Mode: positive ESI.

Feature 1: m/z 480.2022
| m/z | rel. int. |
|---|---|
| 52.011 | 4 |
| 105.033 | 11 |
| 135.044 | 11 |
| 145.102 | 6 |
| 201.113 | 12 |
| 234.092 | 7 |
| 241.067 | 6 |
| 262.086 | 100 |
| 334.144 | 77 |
Precursor loses C6H10O4 to 334.144. Small ions: 145.102 C11H13+, 105.033 C7H5O+. Retention 5.0 min.

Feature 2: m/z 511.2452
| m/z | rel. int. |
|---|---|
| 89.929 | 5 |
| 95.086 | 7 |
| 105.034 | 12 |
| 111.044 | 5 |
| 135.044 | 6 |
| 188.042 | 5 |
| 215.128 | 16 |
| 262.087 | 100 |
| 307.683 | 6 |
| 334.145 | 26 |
Small ions: 111.044 C6H7O2+. Candidate ion formulas, none certain: C28H35N2O7+ (score 0.11, explains 74%). Retention 5.5 min.

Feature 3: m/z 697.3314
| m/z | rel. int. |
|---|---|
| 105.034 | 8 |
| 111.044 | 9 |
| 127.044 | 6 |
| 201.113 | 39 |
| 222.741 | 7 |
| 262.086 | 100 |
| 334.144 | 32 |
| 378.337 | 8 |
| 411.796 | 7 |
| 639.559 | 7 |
Small ions: 111.044 C6H7O2+. Candidate ion formulas, none certain: C35H50N2NaO11+ (score 0.30, explains 75%). Retention 5.5 min.

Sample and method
Species: Homo sapiens
MS platform: Q Exactive
This injection: material: skin swab
Project: Pharm vs Control Skin study
